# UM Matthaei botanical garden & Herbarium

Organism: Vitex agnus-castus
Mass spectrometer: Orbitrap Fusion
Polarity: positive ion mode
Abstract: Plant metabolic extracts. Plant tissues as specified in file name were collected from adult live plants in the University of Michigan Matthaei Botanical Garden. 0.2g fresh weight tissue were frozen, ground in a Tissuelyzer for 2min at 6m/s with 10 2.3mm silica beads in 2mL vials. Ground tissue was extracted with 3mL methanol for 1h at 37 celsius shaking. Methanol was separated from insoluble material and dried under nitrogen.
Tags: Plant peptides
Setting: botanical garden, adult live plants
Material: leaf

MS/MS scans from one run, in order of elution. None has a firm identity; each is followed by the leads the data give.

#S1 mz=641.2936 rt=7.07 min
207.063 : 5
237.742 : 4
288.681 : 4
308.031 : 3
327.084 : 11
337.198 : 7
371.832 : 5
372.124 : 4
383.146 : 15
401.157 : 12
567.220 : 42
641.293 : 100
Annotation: Ion formula probably C33H46NaO11+. Confidence 0.68.
Assigned peaks: 207.063 = C9H12NaO4+; 327.084 = C16H16NaO6+; 337.198 = C17H30NaO5+; 383.146 = C20H24NaO6+; 401.157 = C20H26NaO7+; 567.220 = C29H36NaO10+ (C4H10O lost); 641.293 = C33H46NaO11+ precursor

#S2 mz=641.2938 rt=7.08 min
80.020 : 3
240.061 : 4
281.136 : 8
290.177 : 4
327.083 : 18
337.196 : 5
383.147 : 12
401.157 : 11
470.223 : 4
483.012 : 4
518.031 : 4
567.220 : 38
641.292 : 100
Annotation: Ion formula probably C33H46NaO11+. Confidence 0.68.
Assigned peaks: 281.136 = C13H22NaO5+; 327.083 = C16H16NaO6+; 337.196 = C26H25+; 383.147 = C20H24NaO6+; 401.157 = C20H26NaO7+; 567.220 = C29H36NaO10+ (C4H10O lost); 641.292 = C33H46NaO11+ precursor

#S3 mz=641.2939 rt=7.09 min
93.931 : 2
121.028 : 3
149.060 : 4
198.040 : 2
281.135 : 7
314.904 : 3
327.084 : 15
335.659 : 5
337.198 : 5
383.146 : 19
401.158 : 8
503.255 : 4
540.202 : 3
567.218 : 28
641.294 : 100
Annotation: Ion formula probably C33H46NaO11+. Confidence 0.68.
Assigned peaks: 121.028 = C7H5O2+; 149.060 = C9H9O2+; 281.135 = C13H22NaO5+; 327.084 = C16H16NaO6+; 337.198 = C17H30NaO5+; 383.146 = C20H24NaO6+; 567.218 = C29H36NaO10+ (C4H10O lost); 641.294 = C33H46NaO11+ precursor

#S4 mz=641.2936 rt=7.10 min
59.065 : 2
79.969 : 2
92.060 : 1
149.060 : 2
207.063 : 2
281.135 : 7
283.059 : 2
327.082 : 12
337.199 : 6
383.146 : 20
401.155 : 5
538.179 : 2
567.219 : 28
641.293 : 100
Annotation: Ion formula probably C33H46NaO11+. Confidence 0.68.
Assigned peaks: 149.060 = C9H9O2+; 207.063 = C9H12NaO4+; 281.135 = C13H22NaO5+; 283.059 = C14H12NaO5+; 337.199 = C17H30NaO5+; 383.146 = C20H24NaO6+; 567.219 = C29H36NaO10+ (C4H10O lost); 641.293 = C33H46NaO11+ precursor

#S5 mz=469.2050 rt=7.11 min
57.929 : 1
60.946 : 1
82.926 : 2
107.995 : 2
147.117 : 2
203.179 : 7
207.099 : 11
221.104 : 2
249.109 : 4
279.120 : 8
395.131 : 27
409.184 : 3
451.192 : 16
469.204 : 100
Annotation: C21H34NaO10+; most likely C21H34O10 as [M+Na]+. No structure assigned. Confidence 0.82.
Assigned peaks: 147.117 = C11H15+; 203.179 = C15H23+; 207.099 = C10H16NaO3+; 249.109 = C12H18NaO4+; 279.120 = C13H20NaO5+; 395.131 = C17H24NaO9+ (C4H10O lost); 409.184 = C19H30NaO8+ (C2H4O2 lost); 451.192 = C21H32NaO9+ (H2O lost); 469.204 = C21H34NaO10+ precursor

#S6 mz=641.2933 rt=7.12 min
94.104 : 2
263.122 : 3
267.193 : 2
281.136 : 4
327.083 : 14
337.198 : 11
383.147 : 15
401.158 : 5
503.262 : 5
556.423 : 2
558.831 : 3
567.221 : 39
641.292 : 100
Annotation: Ion formula probably C33H46NaO11+. Confidence 0.68.
Assigned peaks: 267.193 = C14H28NaO3+; 281.136 = C13H22NaO5+; 327.083 = C16H16NaO6+; 337.198 = C17H30NaO5+; 383.147 = C20H24NaO6+; 503.262 = C26H40NaO8+; 567.221 = C29H36NaO10+ (C4H10O lost); 641.292 = C33H46NaO11+ precursor

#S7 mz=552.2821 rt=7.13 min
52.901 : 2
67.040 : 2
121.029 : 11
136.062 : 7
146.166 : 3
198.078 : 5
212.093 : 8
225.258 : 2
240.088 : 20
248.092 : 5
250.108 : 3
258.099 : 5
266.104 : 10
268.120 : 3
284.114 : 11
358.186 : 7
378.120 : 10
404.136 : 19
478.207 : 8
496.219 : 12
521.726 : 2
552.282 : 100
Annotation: Mass differences fit C4H8 to 496.219. Fragments with one fitting formula: 146.166 C7H20N3+. No confident formula. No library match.

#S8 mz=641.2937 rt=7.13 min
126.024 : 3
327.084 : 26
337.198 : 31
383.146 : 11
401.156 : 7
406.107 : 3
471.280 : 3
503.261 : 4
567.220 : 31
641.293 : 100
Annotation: Ion formula probably C33H46NaO11+. Confidence 0.68.
Assigned peaks: 327.084 = C16H16NaO6+; 337.198 = C17H30NaO5+; 383.146 = C20H24NaO6+; 401.156 = C20H26NaO7+; 503.261 = C26H40NaO8+; 567.220 = C29H36NaO10+ (C4H10O lost); 641.293 = C33H46NaO11+ precursor

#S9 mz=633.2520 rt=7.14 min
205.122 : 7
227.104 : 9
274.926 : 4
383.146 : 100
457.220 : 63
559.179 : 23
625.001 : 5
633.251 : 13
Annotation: Ion formula probably C30H42NaO13+. Confidence 0.61.
Assigned peaks: 205.122 = C13H17O2+; 227.104 = C13H16NaO2+; 383.146 = C20H24NaO6+; 457.220 = C24H34NaO7+; 559.179 = C26H32NaO12+ (C4H10O lost); 633.251 = C30H42NaO13+ precursor

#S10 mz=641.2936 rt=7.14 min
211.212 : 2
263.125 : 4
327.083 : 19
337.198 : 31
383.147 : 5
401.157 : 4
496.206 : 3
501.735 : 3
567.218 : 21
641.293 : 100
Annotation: Ion formula probably C33H46NaO11+. Confidence 0.68.
Assigned peaks: 263.125 = C13H20NaO4+; 327.083 = C16H16NaO6+; 337.198 = C17H30NaO5+; 383.147 = C20H24NaO6+; 401.157 = C20H26NaO7+; 567.218 = C29H36NaO10+ (C4H10O lost); 641.293 = C33H46NaO11+ precursor

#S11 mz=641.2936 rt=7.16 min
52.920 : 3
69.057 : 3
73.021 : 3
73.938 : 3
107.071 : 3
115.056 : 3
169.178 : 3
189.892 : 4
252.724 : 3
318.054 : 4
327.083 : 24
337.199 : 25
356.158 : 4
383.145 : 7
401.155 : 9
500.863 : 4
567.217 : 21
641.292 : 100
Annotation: C33H46NaO11+; most likely C33H46O11 as [M+Na]+. No structure assigned. This scan alone may not settle the call. Confidence 0.71.
Assigned peaks: 107.071 = C4H11O3+; 318.054 = C19H10O5+•; 327.083 = C16H16NaO6+; 337.199 = C17H30NaO5+; 383.145 = C20H24NaO6+; 401.155 = C20H26NaO7+; 641.292 = C33H46NaO11+ precursor

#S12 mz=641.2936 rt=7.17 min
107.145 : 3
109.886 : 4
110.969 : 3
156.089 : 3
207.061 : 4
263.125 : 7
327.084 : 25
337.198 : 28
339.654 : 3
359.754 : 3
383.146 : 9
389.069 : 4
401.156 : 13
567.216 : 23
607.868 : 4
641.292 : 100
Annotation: Ion formula probably C33H46NaO11+. Confidence 0.68.
Assigned peaks: 110.969 = C2NaO4+; 263.125 = C13H20NaO4+; 327.084 = C16H16NaO6+; 337.198 = C17H30NaO5+; 383.146 = C20H24NaO6+; 401.156 = C20H26NaO7+; 641.292 = C33H46NaO11+ precursor

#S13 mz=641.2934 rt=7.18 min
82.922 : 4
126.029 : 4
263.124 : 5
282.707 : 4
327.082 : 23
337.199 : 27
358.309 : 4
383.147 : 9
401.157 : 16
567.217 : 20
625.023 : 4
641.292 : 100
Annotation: Ion formula probably C33H46NaO11+. Confidence 0.68.
Assigned peaks: 337.199 = C17H30NaO5+; 383.147 = C20H24NaO6+; 401.157 = C20H26NaO7+; 641.292 = C33H46NaO11+ precursor

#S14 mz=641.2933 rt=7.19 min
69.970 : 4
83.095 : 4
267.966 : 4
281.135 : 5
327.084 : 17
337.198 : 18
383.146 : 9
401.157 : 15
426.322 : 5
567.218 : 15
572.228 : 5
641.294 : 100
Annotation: Ion formula probably C33H46NaO11+. Confidence 0.68.
Assigned peaks: 281.135 = C13H22NaO5+; 327.084 = C16H16NaO6+; 337.198 = C17H30NaO5+; 383.146 = C20H24NaO6+; 401.157 = C20H26NaO7+; 567.218 = C29H36NaO10+ (C4H10O lost); 641.294 = C33H46NaO11+ precursor

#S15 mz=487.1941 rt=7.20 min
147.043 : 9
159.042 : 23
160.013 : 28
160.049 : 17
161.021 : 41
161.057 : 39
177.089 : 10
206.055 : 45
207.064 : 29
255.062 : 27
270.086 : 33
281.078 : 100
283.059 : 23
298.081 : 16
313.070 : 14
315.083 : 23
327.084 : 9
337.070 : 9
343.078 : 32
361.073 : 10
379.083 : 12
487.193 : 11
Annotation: C24H32NaO9+; most likely C24H32O9 as [M+Na]+. No structure assigned. Confidence 0.79.
Assigned peaks: 159.042 = C8H8NaO2+; 160.013 = C7H5NaO3+•; 160.049 = C8H9NaO2+•; 161.021 = C7H6NaO3+; 161.057 = C8H10NaO2+; 177.089 = C9H14NaO2+; 206.055 = C9H11NaO4+•; 207.064 = C9H12NaO4+; 255.062 = C13H12NaO4+; 270.086 = C14H15NaO4+•; 281.078 = C15H14NaO4+; 283.059 = C14H12NaO5+; 298.081 = C15H15NaO5+•; 313.070 = C15H14NaO6+; 315.083 = C15H16NaO6+; 327.084 = C16H16NaO6+; 343.078 = C16H16NaO7+; 487.193 = C24H32NaO9+ precursor
